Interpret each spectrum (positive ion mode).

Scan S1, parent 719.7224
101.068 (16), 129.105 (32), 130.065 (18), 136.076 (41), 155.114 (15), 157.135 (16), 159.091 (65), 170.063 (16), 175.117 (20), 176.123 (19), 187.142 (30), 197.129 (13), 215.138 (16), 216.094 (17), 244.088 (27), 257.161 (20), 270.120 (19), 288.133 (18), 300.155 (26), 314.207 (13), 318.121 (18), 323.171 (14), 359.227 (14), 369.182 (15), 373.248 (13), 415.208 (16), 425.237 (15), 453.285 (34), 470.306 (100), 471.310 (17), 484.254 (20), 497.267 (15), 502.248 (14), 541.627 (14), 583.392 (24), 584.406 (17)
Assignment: Low-mass fragments fit 159.091 C10H11N2+, 136.076 C8H10NO+, 130.065 C9H8N+. Possible markers: 159.091 (tryptophan immonium), 136.076 (tyrosine immonium), 130.065 (indole methylene). Formula: undetermined. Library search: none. RT = 7.4 min

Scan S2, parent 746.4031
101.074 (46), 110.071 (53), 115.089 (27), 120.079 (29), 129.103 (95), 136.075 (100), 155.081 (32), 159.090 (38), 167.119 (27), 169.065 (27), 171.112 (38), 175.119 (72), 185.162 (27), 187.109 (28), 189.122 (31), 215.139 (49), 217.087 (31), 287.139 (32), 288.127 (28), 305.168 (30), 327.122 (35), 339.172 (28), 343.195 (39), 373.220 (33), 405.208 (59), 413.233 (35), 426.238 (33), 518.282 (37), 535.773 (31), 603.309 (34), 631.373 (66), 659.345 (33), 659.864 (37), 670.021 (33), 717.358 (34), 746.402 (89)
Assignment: Formula: undetermined. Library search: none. RT = 6.3 min

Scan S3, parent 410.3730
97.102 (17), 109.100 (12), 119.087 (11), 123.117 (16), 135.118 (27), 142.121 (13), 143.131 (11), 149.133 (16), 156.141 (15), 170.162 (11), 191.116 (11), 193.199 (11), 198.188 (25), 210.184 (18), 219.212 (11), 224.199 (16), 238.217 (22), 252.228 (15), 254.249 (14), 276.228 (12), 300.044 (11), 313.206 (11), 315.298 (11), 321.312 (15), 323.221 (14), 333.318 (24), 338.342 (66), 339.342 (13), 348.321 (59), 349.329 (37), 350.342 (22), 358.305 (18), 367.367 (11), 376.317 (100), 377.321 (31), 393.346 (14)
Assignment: Neutral losses: NH3 to 393.346, HNCO to 367.367. Low-mass fragments fit 149.133 C11H17+, 123.117 C9H15+. Formula: undetermined. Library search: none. RT = 8.2 min

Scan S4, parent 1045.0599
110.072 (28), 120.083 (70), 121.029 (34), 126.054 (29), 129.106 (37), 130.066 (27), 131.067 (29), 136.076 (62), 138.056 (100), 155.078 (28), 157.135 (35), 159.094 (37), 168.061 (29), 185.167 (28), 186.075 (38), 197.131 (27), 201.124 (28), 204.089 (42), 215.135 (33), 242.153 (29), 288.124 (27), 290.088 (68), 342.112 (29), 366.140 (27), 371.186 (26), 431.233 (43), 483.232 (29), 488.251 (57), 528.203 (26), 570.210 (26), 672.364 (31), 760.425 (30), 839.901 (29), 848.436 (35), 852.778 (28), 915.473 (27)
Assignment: Low-mass fragments fit 138.056 C7H8NO2+, 136.076 C8H10NO+. Possible markers: 136.076 (tyrosine immonium). Formula: undetermined. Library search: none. RT = 7.4 min

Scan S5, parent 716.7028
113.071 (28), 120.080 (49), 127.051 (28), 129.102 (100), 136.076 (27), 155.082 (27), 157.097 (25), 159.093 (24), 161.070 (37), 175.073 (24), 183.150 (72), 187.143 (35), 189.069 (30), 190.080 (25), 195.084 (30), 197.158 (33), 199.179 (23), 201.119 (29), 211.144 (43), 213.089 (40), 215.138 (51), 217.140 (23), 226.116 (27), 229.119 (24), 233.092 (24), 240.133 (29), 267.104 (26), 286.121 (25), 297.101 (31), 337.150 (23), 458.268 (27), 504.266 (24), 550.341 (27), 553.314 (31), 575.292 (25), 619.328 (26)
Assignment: Low-mass fragments fit 136.076 C8H10NO+, 113.071 C5H9N2O+. Possible markers: 136.076 (tyrosine immonium). Formula: undetermined. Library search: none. RT = 6.2 min

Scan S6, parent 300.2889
93.077 (7), 95.090 (7), 96.080 (8, C6H10N+), 97.097 (7), 101.950 (7), 107.087 (7), 108.080 (7, C7H10N+), 109.094 (7), 121.115 (9), 129.872 (9), 146.058 (8), 154.160 (7, C10H20N+), 162.950 (7), 184.070 (7), 189.071 (10), 198.917 (7), 198.976 (7), 210.216 (7), 220.880 (9), 220.930 (7), 228.978 (8), 238.248 (8), 240.021 (7), 242.839 (7), 243.941 (8), 245.052 (7), 252.267 (54, C17H34N+), 253.271 (7), 258.846 (7), 262.253 (7), 264.268 (48, C18H34N+), 265.271 (12), 282.279 (100, C18H36NO+), 283.288 (13), 284.290 (11), 296.055 (7)
Assignment: A weak lead: SPB 18:1;O2, C18H37NO2, [M+H]+. Confidence 0.58. RT = 8.2 min

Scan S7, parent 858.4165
101.068 (20), 102.054 (14, C4H8NO2+), 110.070 (23, C5H8N3+), 120.081 (40), 129.101 (100), 130.061 (13, C4H8N3O2+), 132.080 (14, C9H10N+), 136.074 (75), 159.090 (28), 169.099 (17), 169.133 (14, C9H17N2O+), 171.077 (23, C7H11N2O3+), 171.113 (15, C8H15N2O2+), 173.128 (74, C8H17N2O2+), 183.074 (14), 185.130 (16), 185.163 (15), 195.113 (14, C10H15N2O2+), 199.103 (13, C4H15N4O5+), 201.124 (38, C9H17N2O3+), 213.085 (13, C9H13N2O4+), 217.131 (22), 219.080 (19, C16H11O+), 225.124 (15, C11H17N2O3+), 226.115 (17, C5H16N5O5+), 247.075 (12, C17H11O2+), 265.117 (16), 292.128 (16), 314.179 (13), 316.151 (18), 339.192 (13), 374.146 (19, C17H20N5O5+), 470.200 (12), 516.293 (14), 533.252 (12), 788.409 (14, C45H54N7O6+)
Assignment: Best ion formula, uncertain: C48H56N7O8+. Confidence 0.54. RT = 6.8 min

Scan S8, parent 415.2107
104.062 (9), 107.086 (25, C8H11+), 108.088 (9), 119.086 (100, C9H11+), 120.088 (23), 135.081 (19, C9H11O+), 171.006 (8), 186.992 (9), 224.196 (9), 241.080 (9), 244.989 (8), 258.043 (8), 258.900 (8), 264.871 (8), 268.076 (10), 273.893 (9), 285.858 (9), 292.212 (8), 309.138 (9), 312.924 (8), 318.007 (9), 322.992 (8), 325.185 (8), 327.255 (10), 330.051 (11), 331.260 (8), 334.772 (10), 335.121 (9), 337.223 (8), 342.974 (8), 343.198 (9), 351.194 (8, C23H27O3+), 356.165 (11), 375.832 (10), 391.975 (10), 396.297 (8)
Assignment: Ion formula C24H31O6+; adduct and structure open. A better scan would help confirm this. Confidence 0.91. RT = 7.8 min.
Chance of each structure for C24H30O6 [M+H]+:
Dimethyldibenzylidene sorbitol, Cc1ccc(C2OC3COC(c4ccc(C)c(C)c4)OC3C(C(O)CO)O2)cc1C: 0.14
CCc1ccc(C2OC3COC(c4ccc(CC)cc4)OC3C(C(O)CO)O2)cc1: 0.09
other: 0.77

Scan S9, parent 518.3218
68.085 (4), 98.983 (4), 104.106 (22, C5H14NO+), 116.014 (3), 124.998 (11), 138.947 (4), 146.983 (4), 155.008 (4), 184.074 (100, C5H15NO4P+), 185.076 (10), 186.079 (3), 187.147 (4, C14H19+), 224.026 (3), 226.092 (4), 245.113 (3), 252.276 (3), 258.108 (6, C8H21NO6P+), 261.223 (3), 263.961 (4), 264.257 (5), 273.935 (4), 282.861 (4), 299.892 (4), 312.157 (3), 336.142 (4), 339.863 (4), 342.875 (4), 355.320 (4), 378.774 (4), 380.763 (4), 384.024 (4), 385.969 (4), 410.958 (4), 479.259 (4), 500.307 (6), 518.322 (24, precursor)
Assignment: A weak lead: LPC 18:3, C26H48NO7P, [M+H]+. Confidence 0.59. RT = 8.1 min

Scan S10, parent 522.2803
123.112 (7), 124.934 (11), 124.998 (10), 132.097 (7), 148.121 (9), 149.133 (7, C11H17+), 151.112 (7, C10H15O+), 162.140 (7), 164.909 (7), 184.072 (99, C5H15NO4P+), 186.970 (8), 204.005 (11, C6H7NO5P+), 207.177 (9), 216.991 (8), 263.239 (7), 287.020 (7), 293.029 (7), 337.272 (100, C21H37O3+), 338.277 (33), 339.285 (12), 344.018 (7), 350.265 (13), 351.266 (8, C18H40O4P+), 364.027 (7), 366.385 (8), 367.079 (7), 373.901 (7), 425.865 (8), 430.201 (7), 434.936 (7), 435.181 (10), 473.191 (7), 474.210 (7), 483.329 (7), 499.195 (7), 507.101 (9)
Assignment: Ion C24H45NO9P+, likely [M+H]+ of C24H44NO9P; structure open. Confidence 0.77. RT = 8.3 min

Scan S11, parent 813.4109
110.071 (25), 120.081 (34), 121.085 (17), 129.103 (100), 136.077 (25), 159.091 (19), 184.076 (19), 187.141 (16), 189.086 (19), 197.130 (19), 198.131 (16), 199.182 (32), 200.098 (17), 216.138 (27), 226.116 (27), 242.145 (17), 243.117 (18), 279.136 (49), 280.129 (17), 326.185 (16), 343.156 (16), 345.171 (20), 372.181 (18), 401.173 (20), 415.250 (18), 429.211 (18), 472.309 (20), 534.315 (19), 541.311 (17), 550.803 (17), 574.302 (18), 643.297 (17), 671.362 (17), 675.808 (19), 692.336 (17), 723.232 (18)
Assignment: Low-mass fragments fit 159.091 C10H11N2+. Possible markers: 159.091 (tryptophan immonium). Formula: undetermined. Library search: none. RT = 6.3 min

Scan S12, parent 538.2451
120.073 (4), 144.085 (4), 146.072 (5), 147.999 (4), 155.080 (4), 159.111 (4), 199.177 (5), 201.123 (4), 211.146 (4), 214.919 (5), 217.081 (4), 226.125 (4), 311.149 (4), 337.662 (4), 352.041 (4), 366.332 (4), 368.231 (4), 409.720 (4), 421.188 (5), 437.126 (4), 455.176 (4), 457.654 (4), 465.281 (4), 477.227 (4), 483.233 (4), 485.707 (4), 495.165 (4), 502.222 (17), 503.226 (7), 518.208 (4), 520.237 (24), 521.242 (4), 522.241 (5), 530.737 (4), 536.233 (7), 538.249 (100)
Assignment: Neutral losses: H2O to 520.237, 2 H2O to 502.222. Formula: undetermined. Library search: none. RT = 6.6 min

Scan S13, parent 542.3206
95.085 (3), 104.107 (4), 109.101 (3), 110.101 (2), 121.099 (3), 123.117 (6, C9H15+), 133.101 (3), 135.116 (3), 137.131 (2), 146.981 (100, C2H5NaO4P+), 147.117 (3), 147.983 (2), 162.945 (2), 164.992 (3), 175.150 (2), 184.071 (7), 207.173 (2), 240.097 (4), 245.224 (2), 263.235 (5), 319.194 (2), 337.273 (70), 338.277 (19), 339.278 (4), 359.254 (8, C21H36NaO3+), 371.173 (2), 371.677 (3), 455.175 (2), 474.195 (2), 483.247 (79, C23H41NaO7P+), 484.251 (21), 485.252 (3), 509.759 (2), 539.814 (3), 540.302 (2), 542.321 (38, precursor)
Assignment: Ion C26H50NNaO7P+, likely [M+Na]+ of C26H50NO7P; structure open. Confidence 0.98. RT = 8.4 min

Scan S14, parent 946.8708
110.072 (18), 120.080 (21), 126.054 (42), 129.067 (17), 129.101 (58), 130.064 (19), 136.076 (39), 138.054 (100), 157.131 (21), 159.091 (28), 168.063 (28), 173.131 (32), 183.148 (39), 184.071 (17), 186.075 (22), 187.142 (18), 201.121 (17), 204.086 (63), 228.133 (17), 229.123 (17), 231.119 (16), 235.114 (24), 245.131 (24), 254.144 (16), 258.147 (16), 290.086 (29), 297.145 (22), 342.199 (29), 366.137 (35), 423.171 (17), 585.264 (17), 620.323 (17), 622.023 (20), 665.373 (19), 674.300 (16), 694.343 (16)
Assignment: Best ion formula, uncertain: C60H116NO6+. A better scan would help confirm this. RT = 7.5 min

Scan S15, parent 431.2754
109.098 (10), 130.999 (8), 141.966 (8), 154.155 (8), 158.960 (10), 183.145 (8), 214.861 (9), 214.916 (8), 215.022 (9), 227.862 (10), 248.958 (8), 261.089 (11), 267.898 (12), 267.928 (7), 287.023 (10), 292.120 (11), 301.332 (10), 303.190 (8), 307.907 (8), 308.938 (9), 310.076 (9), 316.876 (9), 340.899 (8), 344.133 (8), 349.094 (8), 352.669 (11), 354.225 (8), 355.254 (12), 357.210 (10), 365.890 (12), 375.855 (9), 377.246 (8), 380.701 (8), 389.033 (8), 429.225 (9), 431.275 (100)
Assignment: Best ion formula, uncertain: C24H40NaO5+. A better scan would help confirm this. RT = 6.9 min

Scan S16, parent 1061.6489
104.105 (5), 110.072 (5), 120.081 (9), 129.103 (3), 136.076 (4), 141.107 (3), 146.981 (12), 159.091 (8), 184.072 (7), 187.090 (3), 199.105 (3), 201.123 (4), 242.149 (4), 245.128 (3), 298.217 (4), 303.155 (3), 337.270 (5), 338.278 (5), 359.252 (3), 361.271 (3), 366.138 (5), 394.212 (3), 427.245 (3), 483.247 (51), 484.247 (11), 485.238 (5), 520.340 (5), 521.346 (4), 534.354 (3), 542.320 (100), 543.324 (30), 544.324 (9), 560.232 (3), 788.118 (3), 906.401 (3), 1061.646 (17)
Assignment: Best ion formula, uncertain: C52H100N2NaO14P2+. Some main peaks are unassigned, so the spectrum may be mixed. RT = 8.4 min

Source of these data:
Organism: Mus musculus
Instrument: maXis
Preparation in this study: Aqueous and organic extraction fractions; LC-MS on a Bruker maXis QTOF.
Extract: aqueous
Study: Mouse dataset
